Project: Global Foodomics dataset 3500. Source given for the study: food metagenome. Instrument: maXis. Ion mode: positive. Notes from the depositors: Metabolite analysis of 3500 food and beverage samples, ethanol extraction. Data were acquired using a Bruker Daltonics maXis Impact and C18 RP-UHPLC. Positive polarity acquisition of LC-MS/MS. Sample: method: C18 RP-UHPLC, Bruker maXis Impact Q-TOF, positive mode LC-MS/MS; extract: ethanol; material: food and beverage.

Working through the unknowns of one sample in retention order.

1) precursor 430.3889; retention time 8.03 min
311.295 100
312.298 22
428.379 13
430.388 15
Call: Tentatively bis(2-hydroxyethyl)-methyl-(2-octadecanoyloxyethyl)azanium, CCCCCCCCCCCCCCCCCC(=O)OCC[N+](C)(CCO)CCO or a related isomer (C25H52NO4, [M]+).
Chance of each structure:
- bis(2-hydroxyethyl)-methyl-(2-octadecanoyloxyethyl)azanium, CCCCCCCCCCCCCCCCCC(=O)OCC[N+](C)(CCO)CCO as [M]+ (62%)
- 2-(2-prop-2-enoxyethoxy)ethyl octadecanoate, C=CCOCCOCCOC(=O)CCCCCCCCCCCCCCCCC as [M+NH4]+ (4%)
- 2-[2-[2-(methylamino)ethoxy]ethoxy]ethyl octadecanoate, CCCCCCCCCCCCCCCCCC(=O)OCCOCCOCCNC as [M+H]+ (3%)
- none of these (31%)
Annotated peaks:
- 311.295 C20H39O2+
- 430.388 precursor

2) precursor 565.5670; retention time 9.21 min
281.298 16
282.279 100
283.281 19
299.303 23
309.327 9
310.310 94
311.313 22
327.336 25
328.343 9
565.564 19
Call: Tentatively N-[2-(hexadecanoylamino)ethyl]octadecanamide, CCCCCCCCCCCCCCCCCC(=O)NCCNC(=O)CCCCCCCCCCCCCCC or a related isomer (C36H72N2O2, [M+H]+).
Chance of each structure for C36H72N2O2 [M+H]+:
- N-[2-(hexadecanoylamino)ethyl]octadecanamide, CCCCCCCCCCCCCCCCCC(=O)NCCNC(=O)CCCCCCCCCCCCCCC (43%)
- none of these (57%)
Annotated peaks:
- 282.279 C18H36NO+
- 309.327 C20H41N2+
- 310.310 C20H40NO+
- 327.336 C20H43N2O+
- 565.564 precursor

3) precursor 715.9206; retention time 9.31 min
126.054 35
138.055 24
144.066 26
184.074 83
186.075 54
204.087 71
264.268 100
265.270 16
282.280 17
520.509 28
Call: By mass alone: 144.066 C6H10NO3+, 138.055 C7H8NO2+.

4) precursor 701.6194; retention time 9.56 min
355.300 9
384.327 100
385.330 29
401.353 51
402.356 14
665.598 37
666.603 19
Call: Ion formula probably C44H81N2O4+. Class: Fatty Acyls.
Chance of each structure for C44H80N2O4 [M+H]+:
- CCCCCCC(O)CCCCCCCCCCC(=O)NCc1cccc(CNC(=O)CCCCCCCCCCC(O)CCCCCC)c1 (28%)
- CCCCCCC(O)CCCCCCCCCCC(=O)NCc1ccc(CNC(=O)CCCCCCCCCCC(O)CCCCCC)cc1 (17%)
- CCCCCCCC(O)CCCCCCCCCC(=O)NCc1cccc(CNC(=O)CCCCCCCCCC(O)CCCCCCC)c1 (3%)
- none of these (52%)
Annotated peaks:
- 355.300 C25H39O+
- 384.327 C26H42NO+
- 401.353 C26H45N2O+
- 665.598 C44H77N2O2+
- 666.603 C44H78N2O2+•

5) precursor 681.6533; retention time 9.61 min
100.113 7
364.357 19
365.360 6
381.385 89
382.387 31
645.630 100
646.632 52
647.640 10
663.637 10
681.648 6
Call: Tentatively CCCCCCC(O)CCCCCCCCCCC(=O)NCCCCCCNC(=O)CCCCCCCCCCC(O)CCCCCC or a related isomer (C42H84N2O4, [M+H]+). Class: Fatty Acyls.
Chance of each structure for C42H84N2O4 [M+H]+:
- CCCCCCC(O)CCCCCCCCCCC(=O)NCCCCCCNC(=O)CCCCCCCCCCC(O)CCCCCC (51%)
- CCCCCCCCC(O)CCCCCCCCC(=O)NCCCCCCNC(=O)CCCCCCCCC(O)CCCCCCCC (4%)
- none of these (45%)
Annotated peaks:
- 364.357 C24H46NO+
- 381.385 C24H49N2O+
- 645.630 C42H81N2O2+
- 663.637 C42H83N2O3+
- 681.648 precursor

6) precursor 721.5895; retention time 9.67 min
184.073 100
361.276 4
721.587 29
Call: Likely formula C39H81N2O7P ([M+H]+, ion C39H82N2O7P+).
Annotated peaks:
- 184.073 C5H15NO4P+
- 721.587 precursor

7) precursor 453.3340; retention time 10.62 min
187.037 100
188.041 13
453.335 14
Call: Ion formula probably C28H46NaO3+. This ion alone may not settle the call.
Annotated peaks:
- 187.037 C9H8NaO3+
- 453.335 precursor

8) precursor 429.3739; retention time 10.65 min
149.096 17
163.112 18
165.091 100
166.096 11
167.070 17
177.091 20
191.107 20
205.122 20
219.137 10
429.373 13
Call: Ion formula probably C29H49O2+.
Chance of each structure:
- Cc1c(C)c2c(c(C)c1O)C=CC(C)(CCCC(C)CCCC(C)CCCC(C)C)O2 as [M+H]+ (30%)
- Tocopherylquinone, CC1=C(C)C(=O)C(CCC(C)(O)CCCC(C)CCCC(C)CCCC(C)C)=C(C)C1=O as [M+H-H2O]+ (7%)
- none of these (63%)
Annotated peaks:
- 149.096 C10H13O+
- 163.112 C11H15O+
- 165.091 C10H13O2+
- 177.091 C11H13O2+
- 191.107 C12H15O2+
- 205.122 C13H17O2+
- 429.373 precursor

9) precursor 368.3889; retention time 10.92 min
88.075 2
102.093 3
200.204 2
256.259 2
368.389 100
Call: Likely formula C24H49NO ([M+H]+, ion C24H50NO+).

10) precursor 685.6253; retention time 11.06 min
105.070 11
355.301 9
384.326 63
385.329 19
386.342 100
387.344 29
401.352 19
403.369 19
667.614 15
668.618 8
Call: Ion formula probably C44H81N2O3+.
Chance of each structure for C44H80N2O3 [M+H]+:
- CCCCCCCCCCCCCCCCCC(=O)NCc1cccc(CNC(=O)CCCCCCCCCCC(O)CCCCCC)c1 (26%)
- none of these (74%)
Annotated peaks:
- 105.070 C8H9+
- 355.301 C25H39O+
- 384.326 C26H42NO+
- 386.342 C26H44NO+
- 401.352 C26H45N2O+
- 403.369 C26H47N2O+
- 667.614 C44H79N2O2+

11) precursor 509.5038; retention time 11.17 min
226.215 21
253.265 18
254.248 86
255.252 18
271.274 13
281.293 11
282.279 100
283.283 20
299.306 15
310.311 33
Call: Tentatively N-[2-(tetradecanoylamino)ethyl]hexadecanamide, CCCCCCCCCCCCCCCC(=O)NCCNC(=O)CCCCCCCCCCCCC or a related isomer (C32H64N2O2, [M+H]+). Class: Fatty Acyls.
Chance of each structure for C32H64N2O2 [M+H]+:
- N-[2-(tetradecanoylamino)ethyl]hexadecanamide, CCCCCCCCCCCCCCCC(=O)NCCNC(=O)CCCCCCCCCCCCC (50%)
- none of these (50%)
Annotated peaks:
- 253.265 C16H33N2+
- 254.248 C16H32NO+
- 271.274 C16H35N2O+
- 282.279 C18H36NO+
- 299.306 C18H39N2O+
- 310.311 C20H40NO+

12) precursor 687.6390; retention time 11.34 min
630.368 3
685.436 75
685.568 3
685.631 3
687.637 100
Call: Ion formula C42H84N2NaO3+; adduct and structure open. This ion alone may not settle the call.

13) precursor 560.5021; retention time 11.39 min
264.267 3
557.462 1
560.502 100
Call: Likely the lipid Cer 34:1;O2 (C34H67NO3, [M+Na]+). This ion alone may not settle the call.

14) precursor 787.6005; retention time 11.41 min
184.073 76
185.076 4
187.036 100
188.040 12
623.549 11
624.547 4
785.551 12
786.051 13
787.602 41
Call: Ion formula probably C44H85NO8P+. The selected precursor is its M+1 isotope peak.

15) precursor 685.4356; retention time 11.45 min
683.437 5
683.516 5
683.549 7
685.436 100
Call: Ion formula C42H63NaO4P+; adduct and structure open. This ion alone may not settle the call.

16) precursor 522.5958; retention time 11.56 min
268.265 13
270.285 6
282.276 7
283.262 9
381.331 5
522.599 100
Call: Ion formula probably C36H76N+. A better scan would help confirm this.

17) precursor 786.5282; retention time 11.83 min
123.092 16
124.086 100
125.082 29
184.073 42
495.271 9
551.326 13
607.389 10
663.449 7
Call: Ion formula probably C42H77NO10P+. A better scan would help confirm this.

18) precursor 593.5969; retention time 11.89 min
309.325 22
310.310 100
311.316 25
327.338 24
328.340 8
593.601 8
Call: [M+H]+ of C38H76N2O2; probably CCCCCCCCCCCCCCCCCC(=O)NCCNC(=O)CCCCCCCCCCCCCCCCC or a near isomer. Class: Fatty Acyls.
Chance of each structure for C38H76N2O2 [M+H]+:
- CCCCCCCCCCCCCCCCCC(=O)NCCNC(=O)CCCCCCCCCCCCCCCCC (75%)
- none of these (25%)
Annotated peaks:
- 309.325 C20H41N2+
- 310.310 C20H40NO+
- 327.338 C20H43N2O+
- 593.601 precursor

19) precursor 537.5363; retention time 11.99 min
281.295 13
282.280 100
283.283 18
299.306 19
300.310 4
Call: Tentatively N-[2-(hexadecanoylamino)ethyl]hexadecanamide, CCCCCCCCCCCCCCCC(=O)NCCNC(=O)CCCCCCCCCCCCCCC or a related isomer (C34H68N2O2, [M+H]+). Class: Fatty Acyls.
Chance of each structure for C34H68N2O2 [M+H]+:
- N-[2-(hexadecanoylamino)ethyl]hexadecanamide, CCCCCCCCCCCCCCCC(=O)NCCNC(=O)CCCCCCCCCCCCCCC (68%)
- none of these (32%)
Annotated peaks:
- 281.295 C18H37N2+
- 282.280 C18H36NO+
- 299.306 C18H39N2O+

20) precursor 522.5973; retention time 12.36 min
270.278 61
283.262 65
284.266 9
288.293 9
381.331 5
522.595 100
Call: Ion formula probably C36H76N+. A better scan would help confirm this. Much of the strong signal is not assigned to this ion.

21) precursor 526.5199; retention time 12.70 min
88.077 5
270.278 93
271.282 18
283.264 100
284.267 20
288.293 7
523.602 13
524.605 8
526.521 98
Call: Ion formula probably C33H68NO3+. The call may need more than this one scan.
Annotated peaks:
- 270.278 C17H36NO+
- 283.264 C18H35O2+
- 526.521 precursor

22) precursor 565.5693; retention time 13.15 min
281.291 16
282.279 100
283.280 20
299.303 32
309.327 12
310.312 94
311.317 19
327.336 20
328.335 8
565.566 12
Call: Ion formula C36H73N2O2+; adduct and structure open. A better scan would help confirm this.

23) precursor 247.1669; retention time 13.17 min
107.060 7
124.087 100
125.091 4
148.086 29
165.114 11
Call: Ion formula probably C12H19N6+.
Annotated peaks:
- 107.060 C6H7N2+
- 124.087 C6H10N3+
- 148.086 C8H10N3+
- 165.114 C8H13N4+

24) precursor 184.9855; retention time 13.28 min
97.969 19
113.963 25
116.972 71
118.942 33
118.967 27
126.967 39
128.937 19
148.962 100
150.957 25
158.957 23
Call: Likely inorganic or metal-containing ion.

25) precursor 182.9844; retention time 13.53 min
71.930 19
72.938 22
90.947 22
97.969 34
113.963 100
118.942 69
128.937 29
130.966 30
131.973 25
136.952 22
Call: Likely inorganic or metal-containing ion.
